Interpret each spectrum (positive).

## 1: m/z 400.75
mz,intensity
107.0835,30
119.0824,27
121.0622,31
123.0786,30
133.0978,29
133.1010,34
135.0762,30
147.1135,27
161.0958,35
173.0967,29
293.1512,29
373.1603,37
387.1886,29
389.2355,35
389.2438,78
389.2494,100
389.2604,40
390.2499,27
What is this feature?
Low-mass fragments fit 161.0958 C11H13O+. Formula: undetermined. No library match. Retention time: 19.1 min.

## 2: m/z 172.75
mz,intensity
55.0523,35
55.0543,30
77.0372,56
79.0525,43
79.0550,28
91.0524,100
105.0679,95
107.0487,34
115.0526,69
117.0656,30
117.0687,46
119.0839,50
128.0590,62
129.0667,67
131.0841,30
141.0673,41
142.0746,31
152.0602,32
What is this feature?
Formula: undetermined. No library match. Retention time: 19.1 min.

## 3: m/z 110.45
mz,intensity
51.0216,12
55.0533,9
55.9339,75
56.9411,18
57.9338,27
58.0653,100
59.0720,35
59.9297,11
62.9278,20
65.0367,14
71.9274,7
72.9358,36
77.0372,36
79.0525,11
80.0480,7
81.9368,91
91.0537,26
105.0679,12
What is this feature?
Formula: undetermined. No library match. Retention time: 19.1 min.

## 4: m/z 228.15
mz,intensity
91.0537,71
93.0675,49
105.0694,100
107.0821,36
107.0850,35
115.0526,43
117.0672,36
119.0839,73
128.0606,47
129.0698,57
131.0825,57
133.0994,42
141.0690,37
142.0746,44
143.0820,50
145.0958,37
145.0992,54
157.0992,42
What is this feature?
Low-mass fragments fit 129.0698 C10H9+. Formula: undetermined. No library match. Retention time: 19.1 min.

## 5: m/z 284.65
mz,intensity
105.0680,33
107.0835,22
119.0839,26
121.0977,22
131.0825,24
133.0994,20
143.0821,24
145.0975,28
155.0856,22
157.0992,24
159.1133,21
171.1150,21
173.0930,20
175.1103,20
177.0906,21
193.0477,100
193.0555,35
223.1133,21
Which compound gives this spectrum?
Formula: undetermined. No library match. Retention time: 19.1 min.

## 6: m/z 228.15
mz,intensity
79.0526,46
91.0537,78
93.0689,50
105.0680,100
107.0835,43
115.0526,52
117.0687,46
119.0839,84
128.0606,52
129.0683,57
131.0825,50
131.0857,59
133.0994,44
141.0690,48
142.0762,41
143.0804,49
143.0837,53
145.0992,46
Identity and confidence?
Formula: undetermined. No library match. Retention time: 19.1 min.

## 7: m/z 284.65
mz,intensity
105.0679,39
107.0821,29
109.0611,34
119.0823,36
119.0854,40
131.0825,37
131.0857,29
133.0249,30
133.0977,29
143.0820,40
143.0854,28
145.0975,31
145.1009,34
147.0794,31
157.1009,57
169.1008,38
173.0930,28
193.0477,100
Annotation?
Formula: undetermined. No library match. Retention time: 19.1 min.

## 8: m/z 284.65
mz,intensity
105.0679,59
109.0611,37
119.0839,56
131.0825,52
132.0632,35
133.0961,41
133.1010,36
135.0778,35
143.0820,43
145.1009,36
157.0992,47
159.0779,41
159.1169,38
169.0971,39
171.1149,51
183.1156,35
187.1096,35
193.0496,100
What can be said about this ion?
Formula: undetermined. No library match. Retention time: 19.1 min.

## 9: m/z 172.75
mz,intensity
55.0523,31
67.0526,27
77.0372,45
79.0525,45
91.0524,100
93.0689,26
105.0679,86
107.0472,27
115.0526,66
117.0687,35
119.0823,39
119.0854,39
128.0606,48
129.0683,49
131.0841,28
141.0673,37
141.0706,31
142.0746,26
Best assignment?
Formula: undetermined. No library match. Retention time: 19.1 min.

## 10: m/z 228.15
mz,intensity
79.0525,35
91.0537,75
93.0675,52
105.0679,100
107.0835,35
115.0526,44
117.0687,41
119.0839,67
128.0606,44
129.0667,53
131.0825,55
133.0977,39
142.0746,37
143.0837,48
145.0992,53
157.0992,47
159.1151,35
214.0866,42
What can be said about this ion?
Formula: undetermined. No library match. Retention time: 19.1 min.

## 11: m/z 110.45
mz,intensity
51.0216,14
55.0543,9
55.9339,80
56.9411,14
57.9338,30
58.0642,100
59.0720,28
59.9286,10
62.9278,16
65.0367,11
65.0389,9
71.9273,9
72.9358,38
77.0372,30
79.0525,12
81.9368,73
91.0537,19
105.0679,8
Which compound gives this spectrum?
Formula: undetermined. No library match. Retention time: 19.1 min.

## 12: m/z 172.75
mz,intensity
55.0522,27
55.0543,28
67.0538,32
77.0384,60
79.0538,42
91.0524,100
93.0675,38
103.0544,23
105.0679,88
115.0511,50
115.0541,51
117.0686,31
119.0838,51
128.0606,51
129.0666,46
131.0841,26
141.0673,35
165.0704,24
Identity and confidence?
Formula: undetermined. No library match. Retention time: 19.1 min.

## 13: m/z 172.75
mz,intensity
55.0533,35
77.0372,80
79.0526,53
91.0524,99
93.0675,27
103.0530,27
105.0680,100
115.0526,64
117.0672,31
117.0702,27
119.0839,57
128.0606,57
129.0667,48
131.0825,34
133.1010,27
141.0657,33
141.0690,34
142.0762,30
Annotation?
Formula: undetermined. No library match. Retention time: 19.1 min.

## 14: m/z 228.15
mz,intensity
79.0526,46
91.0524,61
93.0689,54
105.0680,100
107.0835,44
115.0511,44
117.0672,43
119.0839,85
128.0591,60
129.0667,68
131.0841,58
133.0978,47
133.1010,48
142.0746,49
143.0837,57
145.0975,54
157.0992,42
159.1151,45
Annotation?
Formula: undetermined. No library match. Retention time: 19.1 min.

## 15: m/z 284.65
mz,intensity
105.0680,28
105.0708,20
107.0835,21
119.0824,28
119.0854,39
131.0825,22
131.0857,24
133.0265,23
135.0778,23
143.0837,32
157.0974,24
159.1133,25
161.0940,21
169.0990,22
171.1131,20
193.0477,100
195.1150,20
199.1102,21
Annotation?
Formula: undetermined. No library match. Retention time: 19.1 min.

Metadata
Study organism: Water
Method: in-house method, reversed-phase LC-HRMS
Material: river water passive sampler extract
Tags: Network
Accession: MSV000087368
